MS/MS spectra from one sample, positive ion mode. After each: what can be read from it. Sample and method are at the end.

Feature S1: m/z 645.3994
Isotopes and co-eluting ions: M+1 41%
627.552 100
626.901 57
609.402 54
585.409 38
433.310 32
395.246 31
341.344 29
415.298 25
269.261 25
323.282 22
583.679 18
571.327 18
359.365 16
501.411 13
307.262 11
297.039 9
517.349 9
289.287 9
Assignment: Best ion formula, uncertain: C37H57O9+. Some main peaks are unassigned, so the spectrum may be mixed. It comes off at 94.2 min. CE 35.

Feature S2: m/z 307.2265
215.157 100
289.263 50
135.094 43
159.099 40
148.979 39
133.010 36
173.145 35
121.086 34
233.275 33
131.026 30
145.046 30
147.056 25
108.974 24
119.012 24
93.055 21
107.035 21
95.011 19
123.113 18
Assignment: Best ion formula, uncertain: C19H31O3+. Some main peaks are unassigned, so the spectrum may be mixed. It comes off at 94.5 min. CE 35.

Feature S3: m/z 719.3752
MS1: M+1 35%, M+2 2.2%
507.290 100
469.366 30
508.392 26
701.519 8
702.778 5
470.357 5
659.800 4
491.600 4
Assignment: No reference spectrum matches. Candidate ion formulas, none certain: C37H55N2O12+ 0.22. It comes off at 94.7 min. CE 35.

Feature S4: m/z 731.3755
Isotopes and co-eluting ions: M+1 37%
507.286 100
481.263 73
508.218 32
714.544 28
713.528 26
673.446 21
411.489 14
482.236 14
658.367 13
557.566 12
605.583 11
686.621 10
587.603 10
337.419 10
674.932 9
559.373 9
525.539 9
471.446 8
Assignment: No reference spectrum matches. Candidate ion formulas, none certain: C38H55N2O12+ 0.10. It comes off at 95.3 min. CE 35.

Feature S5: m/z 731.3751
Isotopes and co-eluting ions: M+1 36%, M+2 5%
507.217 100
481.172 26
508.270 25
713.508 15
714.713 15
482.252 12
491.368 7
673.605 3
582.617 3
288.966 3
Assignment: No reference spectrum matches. Candidate ion formulas, none certain: C38H55N2O12+ 0.23. It comes off at 95.4 min. CE 35.

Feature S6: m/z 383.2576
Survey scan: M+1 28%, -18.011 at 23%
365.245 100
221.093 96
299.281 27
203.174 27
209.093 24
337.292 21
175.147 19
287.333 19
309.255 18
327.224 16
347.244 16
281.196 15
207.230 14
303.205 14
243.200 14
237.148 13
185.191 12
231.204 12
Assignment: Best ion formula, uncertain: C25H35O3+. Some main peaks are unassigned, so the spectrum may be mixed. It comes off at 95.6 min. CE 35.

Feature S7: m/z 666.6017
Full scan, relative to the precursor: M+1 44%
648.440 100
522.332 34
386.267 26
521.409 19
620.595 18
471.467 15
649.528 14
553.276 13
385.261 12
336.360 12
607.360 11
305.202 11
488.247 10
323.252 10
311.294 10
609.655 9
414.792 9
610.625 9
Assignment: Best ion formula, uncertain: C41H80NO5+. Some main peaks are unassigned, so the spectrum may be mixed. It comes off at 96.2 min. CE 35.

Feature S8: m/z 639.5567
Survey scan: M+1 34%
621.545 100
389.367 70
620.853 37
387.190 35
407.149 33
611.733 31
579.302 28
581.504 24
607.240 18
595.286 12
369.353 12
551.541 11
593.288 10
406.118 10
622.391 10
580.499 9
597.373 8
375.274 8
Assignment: Best ion formula, uncertain: C39H75O6+. Some main peaks are unassigned, so the spectrum may be mixed. It comes off at 96.4 min. CE 35.

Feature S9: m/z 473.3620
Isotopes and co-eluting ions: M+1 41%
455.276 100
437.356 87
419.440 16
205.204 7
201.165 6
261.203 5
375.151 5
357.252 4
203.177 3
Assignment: Best ion formula, uncertain: C30H49O4+. Some main peaks are unassigned, so the spectrum may be mixed. It comes off at 97.0 min. CE 35.

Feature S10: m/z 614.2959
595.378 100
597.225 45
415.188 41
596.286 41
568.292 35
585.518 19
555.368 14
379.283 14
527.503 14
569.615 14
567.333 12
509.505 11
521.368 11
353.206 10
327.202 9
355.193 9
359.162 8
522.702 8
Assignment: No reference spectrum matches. Formula: undetermined. Losses from the precursor: H2O to 596.286, CH2O2 to 568.292. The spectrum may be mixed. It comes off at 97.0 min. CE 35.

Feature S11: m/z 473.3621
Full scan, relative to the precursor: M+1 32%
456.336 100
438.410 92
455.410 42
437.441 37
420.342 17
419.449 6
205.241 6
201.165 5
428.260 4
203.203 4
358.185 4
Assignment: Best ion formula, uncertain: C30H49O4+. A better scan would help confirm this. Some main peaks are unassigned, so the spectrum may be mixed. It comes off at 97.0 min. CE 35.

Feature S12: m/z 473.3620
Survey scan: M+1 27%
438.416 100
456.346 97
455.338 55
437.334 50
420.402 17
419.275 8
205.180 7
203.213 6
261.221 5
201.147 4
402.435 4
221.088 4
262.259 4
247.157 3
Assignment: Best ion formula, uncertain: C30H49O4+. Some main peaks are unassigned, so the spectrum may be mixed. It comes off at 97.1 min. CE 35.

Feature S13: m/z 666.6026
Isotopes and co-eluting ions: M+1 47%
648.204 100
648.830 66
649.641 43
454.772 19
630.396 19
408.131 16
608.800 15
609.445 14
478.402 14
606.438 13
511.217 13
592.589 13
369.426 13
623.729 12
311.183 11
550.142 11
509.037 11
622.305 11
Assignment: Best ion formula, uncertain: C41H80NO5+. A better scan would help confirm this. Some main peaks are unassigned, so the spectrum may be mixed. It comes off at 97.7 min. CE 35.

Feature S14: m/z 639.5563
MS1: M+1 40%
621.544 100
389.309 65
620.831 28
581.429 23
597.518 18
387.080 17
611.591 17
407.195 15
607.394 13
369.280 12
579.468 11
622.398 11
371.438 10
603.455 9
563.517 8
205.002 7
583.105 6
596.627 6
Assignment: Best ion formula, uncertain: C39H75O6+. Some main peaks are unassigned, so the spectrum may be mixed. It comes off at 98.2 min. CE 35.

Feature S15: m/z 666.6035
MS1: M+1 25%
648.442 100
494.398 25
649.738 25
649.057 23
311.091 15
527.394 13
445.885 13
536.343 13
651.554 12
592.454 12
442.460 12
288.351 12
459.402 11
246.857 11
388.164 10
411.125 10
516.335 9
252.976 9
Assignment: Best ion formula, uncertain: C41H80NO5+. A better scan would help confirm this. Some main peaks are unassigned, so the spectrum may be mixed. It comes off at 98.2 min. CE 35.

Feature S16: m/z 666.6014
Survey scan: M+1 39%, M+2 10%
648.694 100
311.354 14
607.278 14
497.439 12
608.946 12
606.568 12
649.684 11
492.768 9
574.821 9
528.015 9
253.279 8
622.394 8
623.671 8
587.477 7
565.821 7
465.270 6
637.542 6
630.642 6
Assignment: Best ion formula, uncertain: C41H80NO5+. A better scan would help confirm this. Some main peaks are unassigned, so the spectrum may be mixed. It comes off at 98.2 min. CE 35.

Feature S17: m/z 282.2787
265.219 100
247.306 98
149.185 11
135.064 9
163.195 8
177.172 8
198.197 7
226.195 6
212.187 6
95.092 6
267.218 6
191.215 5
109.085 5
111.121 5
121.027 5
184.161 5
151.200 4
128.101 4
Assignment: Best ion formula, uncertain: C18H36NO+. Some main peaks are unassigned, so the spectrum may be mixed. It comes off at 98.4 min. CE 35.

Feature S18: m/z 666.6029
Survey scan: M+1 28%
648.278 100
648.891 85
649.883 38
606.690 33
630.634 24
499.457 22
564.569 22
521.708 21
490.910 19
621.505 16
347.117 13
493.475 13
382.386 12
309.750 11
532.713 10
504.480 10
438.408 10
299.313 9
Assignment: Best ion formula, uncertain: C41H80NO5+. A better scan would help confirm this. Some main peaks are unassigned, so the spectrum may be mixed. It comes off at 98.8 min. CE 35.

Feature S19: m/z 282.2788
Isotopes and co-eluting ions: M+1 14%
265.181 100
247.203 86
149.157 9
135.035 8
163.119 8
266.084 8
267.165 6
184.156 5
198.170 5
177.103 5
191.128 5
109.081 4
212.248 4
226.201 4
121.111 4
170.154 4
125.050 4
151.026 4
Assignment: Best ion formula, uncertain: C18H36NO+. Some main peaks are unassigned, so the spectrum may be mixed. It comes off at 99.0 min. CE 35.

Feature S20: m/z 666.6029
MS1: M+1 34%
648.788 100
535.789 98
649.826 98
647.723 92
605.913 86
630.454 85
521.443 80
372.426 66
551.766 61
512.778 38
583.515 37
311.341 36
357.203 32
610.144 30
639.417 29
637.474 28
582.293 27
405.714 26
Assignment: Best ion formula, uncertain: C41H80NO5+. A better scan would help confirm this. Some main peaks are unassigned, so the spectrum may be mixed. It comes off at 99.0 min. CE 35.

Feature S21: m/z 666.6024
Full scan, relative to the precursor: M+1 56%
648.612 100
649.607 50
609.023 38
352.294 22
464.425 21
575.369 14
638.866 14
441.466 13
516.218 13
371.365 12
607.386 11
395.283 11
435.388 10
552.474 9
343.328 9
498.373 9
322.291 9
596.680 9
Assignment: Best ion formula, uncertain: C41H80NO5+. A better scan would help confirm this. Some main peaks are unassigned, so the spectrum may be mixed. It comes off at 99.5 min. CE 35.

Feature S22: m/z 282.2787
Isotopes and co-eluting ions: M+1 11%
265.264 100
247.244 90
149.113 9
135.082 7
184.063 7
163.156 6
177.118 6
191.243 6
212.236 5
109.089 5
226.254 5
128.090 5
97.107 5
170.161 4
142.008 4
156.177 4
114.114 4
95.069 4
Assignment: Best ion formula, uncertain: C18H36NO+. The call may need more than this one scan. Some main peaks are unassigned, so the spectrum may be mixed. It comes off at 99.6 min. CE 35.

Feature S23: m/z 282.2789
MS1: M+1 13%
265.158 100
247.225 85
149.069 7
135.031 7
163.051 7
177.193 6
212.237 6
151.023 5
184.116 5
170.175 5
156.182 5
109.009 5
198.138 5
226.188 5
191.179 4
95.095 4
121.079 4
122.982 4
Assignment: Best ion formula, uncertain: C18H36NO+. Some main peaks are unassigned, so the spectrum may be mixed. It comes off at 100.1 min. CE 35.

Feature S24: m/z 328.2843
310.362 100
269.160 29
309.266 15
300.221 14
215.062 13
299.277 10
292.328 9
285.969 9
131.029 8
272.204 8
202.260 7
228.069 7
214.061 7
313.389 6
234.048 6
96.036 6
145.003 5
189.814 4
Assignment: Best ion formula, uncertain: C19H38NO3+. Some main peaks are unassigned, so the spectrum may be mixed. The spectrum may be mixed. It comes off at 100.1 min. CE 35.

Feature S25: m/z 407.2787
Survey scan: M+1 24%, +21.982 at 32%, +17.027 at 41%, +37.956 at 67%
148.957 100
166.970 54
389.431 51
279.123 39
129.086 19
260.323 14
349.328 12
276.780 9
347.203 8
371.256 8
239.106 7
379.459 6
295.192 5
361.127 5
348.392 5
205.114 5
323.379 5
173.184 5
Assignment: Best ion formula, uncertain: C24H39O5+. Some main peaks are unassigned, so the spectrum may be mixed. It comes off at 100.7 min. CE 35.

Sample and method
Listed for the study as a whole: Petroselinum crispum, blank sample
Instrument: LTQ-FT (Thermo Fisher Scientific)
Sample metadata: cultivar: Paramount; tissue: shoot; organism: Petroselinum crispum; treatment: cultivation shelf grown
Project: LC-MS analysis of parsley
Accession: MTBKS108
